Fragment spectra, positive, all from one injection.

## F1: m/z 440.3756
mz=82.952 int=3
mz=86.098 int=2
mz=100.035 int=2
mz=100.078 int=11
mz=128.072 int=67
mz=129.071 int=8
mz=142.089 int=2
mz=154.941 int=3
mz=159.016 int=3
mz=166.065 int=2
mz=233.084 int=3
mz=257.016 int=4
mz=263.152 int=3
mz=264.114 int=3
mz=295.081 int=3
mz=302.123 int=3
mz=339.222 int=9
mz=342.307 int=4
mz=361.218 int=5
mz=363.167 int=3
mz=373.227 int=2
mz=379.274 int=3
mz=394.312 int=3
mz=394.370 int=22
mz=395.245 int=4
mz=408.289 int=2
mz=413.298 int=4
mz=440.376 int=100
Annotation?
Ion formula probably C26H50NO4+. Estimated probability 0.84. It comes off at 6.7 min.
Peak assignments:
440.376 C26H50NO4+ precursor
394.370 C25H48NO2+ (loss of CH2O2)
129.071 C10H9+
128.072 C6H10NO2+

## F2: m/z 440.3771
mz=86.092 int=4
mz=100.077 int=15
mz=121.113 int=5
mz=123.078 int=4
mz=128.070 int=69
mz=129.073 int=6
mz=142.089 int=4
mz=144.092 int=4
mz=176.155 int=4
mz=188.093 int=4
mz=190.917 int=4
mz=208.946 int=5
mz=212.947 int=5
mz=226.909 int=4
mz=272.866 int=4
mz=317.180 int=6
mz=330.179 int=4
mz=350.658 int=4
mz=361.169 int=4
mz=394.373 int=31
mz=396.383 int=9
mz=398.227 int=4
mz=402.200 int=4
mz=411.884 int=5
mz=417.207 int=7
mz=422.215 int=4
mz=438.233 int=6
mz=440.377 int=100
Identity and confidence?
Ion formula probably C26H50NO4+. A better scan would help confirm this. Estimated probability 0.81. It comes off at 6.8 min.
Peak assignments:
440.377 C26H50NO4+ precursor
396.383 C25H50NO2+ (loss of CO2)
394.373 C25H48NO2+ (loss of CH2O2)
188.093 C8H14NO4+
128.070 C6H10NO2+
100.077 C5H10NO+

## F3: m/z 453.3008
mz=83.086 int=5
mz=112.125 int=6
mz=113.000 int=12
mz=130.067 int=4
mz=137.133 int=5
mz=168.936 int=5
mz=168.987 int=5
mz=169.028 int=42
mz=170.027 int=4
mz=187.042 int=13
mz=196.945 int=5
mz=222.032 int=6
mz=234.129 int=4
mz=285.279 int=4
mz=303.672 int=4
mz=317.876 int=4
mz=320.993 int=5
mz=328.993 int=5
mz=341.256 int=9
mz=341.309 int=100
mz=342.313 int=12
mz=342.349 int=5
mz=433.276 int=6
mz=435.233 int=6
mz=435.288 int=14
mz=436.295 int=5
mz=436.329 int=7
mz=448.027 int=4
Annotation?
Tentatively CCCCCCCCCCCCCCCCCC(=O)OCC(O)COP(=O)(O)OC or a related isomer (C22H45O7P, [M+H]+). A better scan would help confirm this. Estimated probability 0.64. It comes off at 6.6 min.
Peak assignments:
435.288 C22H44O6P+ (loss of H2O)
341.309 C21H41O3+ (loss of CH5O4P)
285.279 C18H37O2+ (loss of C4H9O5P)
137.133 C10H17+
113.000 CH6O4P+
83.086 C6H11+
Chance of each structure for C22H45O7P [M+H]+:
CCCCCCCCCCCCCCCCCC(=O)OCC(O)COP(=O)(O)OC: 0.64
none of these: 0.36

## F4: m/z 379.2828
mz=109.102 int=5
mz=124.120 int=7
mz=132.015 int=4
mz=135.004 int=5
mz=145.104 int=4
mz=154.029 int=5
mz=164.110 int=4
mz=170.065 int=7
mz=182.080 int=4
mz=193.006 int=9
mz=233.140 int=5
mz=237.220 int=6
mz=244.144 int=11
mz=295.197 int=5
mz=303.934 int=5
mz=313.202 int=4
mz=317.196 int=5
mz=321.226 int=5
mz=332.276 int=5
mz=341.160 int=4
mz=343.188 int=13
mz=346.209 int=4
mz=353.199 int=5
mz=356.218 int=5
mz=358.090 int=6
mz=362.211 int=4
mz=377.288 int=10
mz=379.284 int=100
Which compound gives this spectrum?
Ion formula C21H40NaO4+; adduct and structure open. Another ion of the same compound would help confirm this. It comes off at 6.7 min.

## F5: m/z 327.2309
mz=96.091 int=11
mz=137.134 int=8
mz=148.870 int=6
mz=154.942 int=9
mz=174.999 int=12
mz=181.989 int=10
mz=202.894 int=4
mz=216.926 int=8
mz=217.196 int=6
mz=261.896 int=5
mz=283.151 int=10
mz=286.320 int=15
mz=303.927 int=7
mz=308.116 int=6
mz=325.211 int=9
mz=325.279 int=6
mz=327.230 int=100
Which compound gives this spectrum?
Ion formula C20H32NaO2+; adduct and structure open. Another ion of the same compound would help confirm this. It comes off at 6.6 min.

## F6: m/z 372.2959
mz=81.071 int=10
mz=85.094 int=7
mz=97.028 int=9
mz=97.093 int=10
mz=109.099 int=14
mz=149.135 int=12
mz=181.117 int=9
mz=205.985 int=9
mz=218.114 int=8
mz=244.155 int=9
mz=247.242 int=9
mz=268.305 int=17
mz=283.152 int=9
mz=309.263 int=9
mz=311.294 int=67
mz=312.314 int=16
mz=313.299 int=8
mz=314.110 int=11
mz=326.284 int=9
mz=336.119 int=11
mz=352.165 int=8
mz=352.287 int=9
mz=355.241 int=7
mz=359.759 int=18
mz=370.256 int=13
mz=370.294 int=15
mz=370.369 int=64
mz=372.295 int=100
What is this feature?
Low-mass fragments fit 149.135 C11H17+, 81.071 C6H9+. No confident formula. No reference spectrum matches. It comes off at 6.7 min.

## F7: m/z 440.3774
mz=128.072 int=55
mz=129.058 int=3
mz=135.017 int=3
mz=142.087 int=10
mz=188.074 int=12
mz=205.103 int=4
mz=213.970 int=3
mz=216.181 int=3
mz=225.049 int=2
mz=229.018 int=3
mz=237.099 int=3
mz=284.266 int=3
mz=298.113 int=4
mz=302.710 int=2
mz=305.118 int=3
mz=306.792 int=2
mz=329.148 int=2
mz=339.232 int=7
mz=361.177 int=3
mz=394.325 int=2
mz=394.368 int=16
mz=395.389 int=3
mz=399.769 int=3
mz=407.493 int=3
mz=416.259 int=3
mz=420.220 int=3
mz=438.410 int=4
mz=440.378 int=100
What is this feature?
Ion formula probably C26H50NO4+. A better scan would help confirm this. Estimated probability 0.81. It comes off at 6.8 min.
Peak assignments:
440.378 C26H50NO4+ precursor
394.368 C25H48NO2+ (loss of CH2O2)
142.087 C7H12NO2+
128.072 C6H10NO2+

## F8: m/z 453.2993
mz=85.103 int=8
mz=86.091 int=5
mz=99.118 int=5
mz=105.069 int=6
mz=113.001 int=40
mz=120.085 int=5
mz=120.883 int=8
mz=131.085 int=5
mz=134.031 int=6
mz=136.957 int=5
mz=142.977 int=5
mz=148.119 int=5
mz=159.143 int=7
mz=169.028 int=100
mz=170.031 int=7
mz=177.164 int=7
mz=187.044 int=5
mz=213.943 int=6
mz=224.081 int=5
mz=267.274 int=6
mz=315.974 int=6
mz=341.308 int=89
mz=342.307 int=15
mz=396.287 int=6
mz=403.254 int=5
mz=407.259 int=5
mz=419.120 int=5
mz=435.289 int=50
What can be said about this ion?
Tentatively CCCCCCCCCCCCCCCCCC(=O)OCC(O)COP(=O)(O)OC or a related isomer (C22H45O7P, [M+H]+). A better scan would help confirm this. Estimated probability 0.66. It comes off at 6.7 min.
Peak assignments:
435.289 C22H44O6P+ (loss of H2O)
407.259 C20H40O6P+ (loss of C2H6O)
341.308 C21H41O3+ (loss of CH5O4P)
177.164 C13H21+
113.001 CH6O4P+
99.118 C7H15+
Chance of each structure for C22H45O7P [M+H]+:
CCCCCCCCCCCCCCCCCC(=O)OCC(O)COP(=O)(O)OC: 0.66
none of these: 0.34

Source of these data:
Source: Mus musculus
Instrument: Bruker impact HD (Q-TOF)
Sample metadata: time: embryonic day 17.5; material: fetal brain
Dataset: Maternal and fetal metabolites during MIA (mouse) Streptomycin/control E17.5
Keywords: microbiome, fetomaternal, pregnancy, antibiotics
